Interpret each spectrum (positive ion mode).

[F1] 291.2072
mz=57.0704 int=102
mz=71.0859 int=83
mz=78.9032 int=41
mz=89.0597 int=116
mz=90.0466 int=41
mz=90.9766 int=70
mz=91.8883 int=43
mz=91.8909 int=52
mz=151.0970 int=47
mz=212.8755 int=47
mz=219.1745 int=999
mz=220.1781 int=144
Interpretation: Small ions: 89.0597 C4H9O2+, 71.0859 C5H11+, 57.0704 C4H9+. RT = 5.2 min

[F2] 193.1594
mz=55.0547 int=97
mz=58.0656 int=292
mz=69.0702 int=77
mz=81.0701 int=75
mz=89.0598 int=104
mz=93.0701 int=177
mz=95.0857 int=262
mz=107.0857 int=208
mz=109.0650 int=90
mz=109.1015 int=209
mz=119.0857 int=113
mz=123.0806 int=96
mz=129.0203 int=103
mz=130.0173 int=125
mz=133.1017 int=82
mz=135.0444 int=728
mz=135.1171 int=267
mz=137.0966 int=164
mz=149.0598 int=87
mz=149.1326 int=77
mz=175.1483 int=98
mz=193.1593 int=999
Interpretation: Tentative composition C13H21O+. Estimated probability 0.82. RT = 5.2 min.
Fragment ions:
55.0547 C4H7+
69.0702 C5H9+
81.0701 C6H9+
93.0701 C7H9+
95.0857 C7H11+ loss of C6H10O
107.0857 C8H11+ loss of C5H10O
109.0650 C7H9O+ loss of C6H12
109.1015 C8H13+ loss of C5H8O
119.0857 C9H11+ loss of C4H10O
123.0806 C8H11O+ loss of C5H10
133.1017 C10H13+ loss of C3H8O
135.1171 C10H15+ loss of C3H6O
137.0966 C9H13O+ loss of C4H8
149.1326 C11H17+ loss of C2H4O
175.1483 C13H19+ loss of H2O
193.1593 C13H21O+ (precursor)

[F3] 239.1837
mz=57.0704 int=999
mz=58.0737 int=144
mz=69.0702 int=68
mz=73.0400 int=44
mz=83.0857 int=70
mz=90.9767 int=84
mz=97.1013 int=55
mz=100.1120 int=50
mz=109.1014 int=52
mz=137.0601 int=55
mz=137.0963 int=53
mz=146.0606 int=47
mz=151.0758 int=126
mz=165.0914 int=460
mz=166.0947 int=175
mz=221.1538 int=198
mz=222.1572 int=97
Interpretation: [M+NH4]+ of C14H20O2; best candidate, uncertain: 2,6-Di-tert-butyl-1,4-benzoquinone, CC(C)(C)C1=CC(=O)C=C(C(C)(C)C)C1=O. What was isolated is the M+1 isotope of that ion. Estimated probability 0.58. RT = 5.3 min

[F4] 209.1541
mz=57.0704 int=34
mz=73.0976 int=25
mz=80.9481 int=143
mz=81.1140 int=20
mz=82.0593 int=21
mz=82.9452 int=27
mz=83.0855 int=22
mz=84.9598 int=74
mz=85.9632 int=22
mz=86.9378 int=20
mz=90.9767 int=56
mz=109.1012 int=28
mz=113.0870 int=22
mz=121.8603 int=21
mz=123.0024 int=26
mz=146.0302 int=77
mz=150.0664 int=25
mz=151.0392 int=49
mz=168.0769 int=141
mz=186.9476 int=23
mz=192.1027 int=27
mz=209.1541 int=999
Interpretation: Small ions: 109.1012 C8H13+, 83.0855 C6H11+, 57.0704 C4H9+. RT = 5.4 min

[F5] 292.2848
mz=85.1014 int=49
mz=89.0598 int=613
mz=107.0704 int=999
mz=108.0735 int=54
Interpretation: C16H38NO3+; most likely C16H34O3 as [M+NH4]+. No structure assigned. Likely class: Organooxygen compounds. Estimated probability 0.87. RT = 6.0 min.
Fragment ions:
85.1014 C6H13+
107.0704 C4H11O3+
Ranked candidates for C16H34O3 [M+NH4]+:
2-(2-dodecoxyethoxy)ethanol, CCCCCCCCCCCCOCCOCCO 49%
something else 51%

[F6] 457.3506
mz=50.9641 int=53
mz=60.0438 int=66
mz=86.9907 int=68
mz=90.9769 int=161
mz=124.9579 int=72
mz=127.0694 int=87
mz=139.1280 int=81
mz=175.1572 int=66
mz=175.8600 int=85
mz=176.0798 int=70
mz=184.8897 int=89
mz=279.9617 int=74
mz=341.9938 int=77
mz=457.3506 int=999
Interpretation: The ion is C24H50NaO6+. This ion alone may not settle the call. RT = 6.6 min

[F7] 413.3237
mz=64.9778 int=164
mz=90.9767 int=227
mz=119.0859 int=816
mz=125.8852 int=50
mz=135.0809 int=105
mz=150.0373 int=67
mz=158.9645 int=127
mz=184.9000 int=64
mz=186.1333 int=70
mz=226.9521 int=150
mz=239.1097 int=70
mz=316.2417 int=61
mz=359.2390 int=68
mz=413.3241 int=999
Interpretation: [M+Na]+ of C22H46O5; a weak lead is 2-[2-[2-(2-tetradecoxyethoxy)ethoxy]ethoxy]ethanol, CCCCCCCCCCCCCCOCCOCCOCCOCCO or something close to it. Likely class: Organooxygen compounds. This ion alone may not settle the call. Estimated probability 0.60. RT = 6.6 min.
Fragment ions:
119.0859 C9H11+
135.0809 C9H11O+
413.3241 C22H46NaO5+ (precursor)

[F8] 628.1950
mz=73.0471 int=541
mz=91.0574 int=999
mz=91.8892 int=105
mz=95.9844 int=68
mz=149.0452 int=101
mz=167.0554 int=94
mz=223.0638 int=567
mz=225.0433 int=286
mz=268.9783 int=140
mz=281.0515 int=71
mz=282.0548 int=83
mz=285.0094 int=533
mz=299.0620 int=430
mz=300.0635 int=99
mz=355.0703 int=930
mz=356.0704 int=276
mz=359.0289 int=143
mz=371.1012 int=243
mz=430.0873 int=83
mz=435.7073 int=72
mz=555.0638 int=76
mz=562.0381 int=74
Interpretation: Reads as siloxane background ion. Estimated probability 0.95. RT = 7.3 min

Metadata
Sample: blank injection
MassIVE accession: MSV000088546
